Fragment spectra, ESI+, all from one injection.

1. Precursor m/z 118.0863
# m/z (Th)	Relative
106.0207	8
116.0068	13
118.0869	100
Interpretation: The ion is C5H12NO2+. tR 6.0 min.

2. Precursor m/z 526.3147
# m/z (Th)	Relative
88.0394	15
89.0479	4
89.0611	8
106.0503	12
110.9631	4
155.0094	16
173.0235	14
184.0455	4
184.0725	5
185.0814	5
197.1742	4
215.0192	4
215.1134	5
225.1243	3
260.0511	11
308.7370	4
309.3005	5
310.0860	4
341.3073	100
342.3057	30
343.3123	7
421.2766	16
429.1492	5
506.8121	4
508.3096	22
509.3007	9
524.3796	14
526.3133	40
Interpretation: The ion is C24H49NO9P+. tR 6.1 min.

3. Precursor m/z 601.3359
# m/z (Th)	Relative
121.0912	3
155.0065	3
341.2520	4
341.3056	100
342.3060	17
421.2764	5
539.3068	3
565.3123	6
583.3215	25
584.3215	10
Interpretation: A weak lead: LPI 18:0, C27H53O12P, [M+H]+. This scan alone may not settle the call. Confidence 0.69. tR 6.1 min.
Peak formulas, by exact mass: m/z 341.3056 C21H41O3+; m/z 421.2764 C21H41O8+; m/z 565.3123 C27H50O10P+ (loss of 2 H2O); m/z 583.3215 C27H52O11P+ (loss of H2O)

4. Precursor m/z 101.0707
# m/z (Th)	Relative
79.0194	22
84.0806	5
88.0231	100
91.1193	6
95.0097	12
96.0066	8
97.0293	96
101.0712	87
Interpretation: Ion C4H9N2O+, likely [M+H]+ of C4H8N2O; structure open. Much of the strong signal is not assigned to this ion. tR 6.1 min.

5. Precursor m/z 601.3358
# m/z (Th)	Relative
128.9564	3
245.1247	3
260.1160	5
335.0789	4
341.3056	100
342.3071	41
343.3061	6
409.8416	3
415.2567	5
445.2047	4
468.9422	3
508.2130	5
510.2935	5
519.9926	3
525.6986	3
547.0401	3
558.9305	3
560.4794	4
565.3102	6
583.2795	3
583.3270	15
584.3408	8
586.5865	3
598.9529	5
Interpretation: A weak lead: LPI 18:0, C27H53O12P, [M+H]+. Confidence 0.53. tR 6.1 min.
Peak formulas, by exact mass: m/z 341.3056 C21H41O3+; m/z 565.3102 C27H50O10P+ (loss of 2 H2O)

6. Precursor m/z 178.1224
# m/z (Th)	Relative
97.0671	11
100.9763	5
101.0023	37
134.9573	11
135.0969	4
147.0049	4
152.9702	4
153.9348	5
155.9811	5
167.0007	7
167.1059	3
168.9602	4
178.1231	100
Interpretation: Tentative composition C11H16NO+. tR 6.2 min.

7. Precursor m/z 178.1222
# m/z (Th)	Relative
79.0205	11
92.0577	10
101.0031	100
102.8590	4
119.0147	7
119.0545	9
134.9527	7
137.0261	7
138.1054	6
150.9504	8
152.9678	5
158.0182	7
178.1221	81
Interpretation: Tentative composition C11H16NO+. Much of the strong signal is not assigned to this ion. tR 6.2 min.

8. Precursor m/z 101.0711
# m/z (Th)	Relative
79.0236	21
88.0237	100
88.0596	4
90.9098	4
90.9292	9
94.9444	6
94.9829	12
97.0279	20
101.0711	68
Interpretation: Tentative composition C4H9N2O+. Much of the strong signal is not assigned to this ion. tR 6.2 min.

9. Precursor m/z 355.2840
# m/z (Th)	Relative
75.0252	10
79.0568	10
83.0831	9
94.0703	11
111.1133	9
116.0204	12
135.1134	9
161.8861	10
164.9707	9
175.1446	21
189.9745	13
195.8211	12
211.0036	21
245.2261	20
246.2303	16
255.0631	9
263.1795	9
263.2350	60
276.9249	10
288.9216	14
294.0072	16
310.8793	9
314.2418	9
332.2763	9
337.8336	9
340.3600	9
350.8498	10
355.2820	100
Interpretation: Tentative composition C21H39O4+. tR 6.2 min.

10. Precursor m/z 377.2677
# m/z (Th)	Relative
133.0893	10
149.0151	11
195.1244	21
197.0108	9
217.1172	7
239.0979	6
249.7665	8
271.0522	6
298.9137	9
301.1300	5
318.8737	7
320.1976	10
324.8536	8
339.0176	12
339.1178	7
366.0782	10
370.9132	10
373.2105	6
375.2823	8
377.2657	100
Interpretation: Tentative composition C21H38NaO4+. Another ion of the same compound would help confirm this. tR 6.2 min.

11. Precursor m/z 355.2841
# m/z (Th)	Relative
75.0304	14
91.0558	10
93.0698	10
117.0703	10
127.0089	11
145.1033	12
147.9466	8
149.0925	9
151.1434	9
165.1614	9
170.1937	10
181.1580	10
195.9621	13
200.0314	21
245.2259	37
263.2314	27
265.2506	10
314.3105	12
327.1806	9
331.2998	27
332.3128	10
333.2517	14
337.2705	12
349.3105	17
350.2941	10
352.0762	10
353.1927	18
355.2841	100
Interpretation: The ion is C21H39O4+. tR 6.2 min.

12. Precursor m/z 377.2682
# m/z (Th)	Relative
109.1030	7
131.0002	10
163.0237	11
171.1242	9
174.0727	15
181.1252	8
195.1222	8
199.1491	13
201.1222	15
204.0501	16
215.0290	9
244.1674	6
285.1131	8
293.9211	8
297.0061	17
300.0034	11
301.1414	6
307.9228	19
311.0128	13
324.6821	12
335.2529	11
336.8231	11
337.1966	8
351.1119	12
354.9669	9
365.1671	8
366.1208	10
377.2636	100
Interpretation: Tentative composition C21H38NaO4+. Another ion of the same compound would help confirm this. Much of the strong signal is not assigned to this ion. tR 6.3 min.

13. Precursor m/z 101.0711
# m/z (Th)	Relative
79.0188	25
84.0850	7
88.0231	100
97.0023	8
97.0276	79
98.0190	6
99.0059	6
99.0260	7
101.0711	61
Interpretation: Ion C4H9N2O+, likely [M+H]+ of C4H8N2O; structure open. Much of the strong signal is not assigned to this ion. tR 6.3 min.

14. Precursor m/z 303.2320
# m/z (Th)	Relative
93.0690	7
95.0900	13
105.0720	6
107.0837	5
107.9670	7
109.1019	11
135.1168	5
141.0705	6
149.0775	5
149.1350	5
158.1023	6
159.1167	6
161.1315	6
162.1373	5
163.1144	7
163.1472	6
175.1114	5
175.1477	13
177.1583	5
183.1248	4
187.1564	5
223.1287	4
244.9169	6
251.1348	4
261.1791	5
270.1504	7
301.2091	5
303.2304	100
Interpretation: The ion is C20H31O2+. tR 6.3 min.

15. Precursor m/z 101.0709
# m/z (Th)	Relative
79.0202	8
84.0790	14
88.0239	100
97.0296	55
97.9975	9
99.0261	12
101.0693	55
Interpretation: Ion C4H9N2O+, likely [M+H]+ of C4H8N2O; structure open. Much of the strong signal is not assigned to this ion. tR 6.4 min.

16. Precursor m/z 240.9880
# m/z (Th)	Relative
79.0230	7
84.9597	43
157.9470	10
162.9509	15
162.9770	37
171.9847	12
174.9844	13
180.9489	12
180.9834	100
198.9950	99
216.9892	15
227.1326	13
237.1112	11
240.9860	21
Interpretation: Likely inorganic or metal-containing ion. Confidence 0.80. tR 6.4 min.

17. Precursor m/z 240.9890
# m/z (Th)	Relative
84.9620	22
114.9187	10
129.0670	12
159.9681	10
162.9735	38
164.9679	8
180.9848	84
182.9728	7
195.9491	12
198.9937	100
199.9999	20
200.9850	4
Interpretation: Likely inorganic or metal-containing ion. Confidence 0.80. tR 6.4 min.

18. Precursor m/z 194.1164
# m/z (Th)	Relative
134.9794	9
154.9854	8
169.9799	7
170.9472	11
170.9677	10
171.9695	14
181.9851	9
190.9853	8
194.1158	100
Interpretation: Tentative composition C11H16NO2+. This scan alone may not settle the call. tR 6.5 min.

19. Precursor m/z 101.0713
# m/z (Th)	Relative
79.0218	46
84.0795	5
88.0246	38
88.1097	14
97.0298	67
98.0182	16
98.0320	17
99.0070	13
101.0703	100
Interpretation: Ion C4H9N2O+, likely [M+H]+ of C4H8N2O; structure open. Much of the strong signal is not assigned to this ion. tR 6.5 min.

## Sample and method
Species: Mus musculus
Instrument: Bruker impact HD (Q-TOF)
Study design: Untargeted metabolomics of maternal and fetal samples from mice at embryonic day 15.5 in a maternal immune stimulation (MIA) pregnancy model.
Time: embryonic day 15.5
Title: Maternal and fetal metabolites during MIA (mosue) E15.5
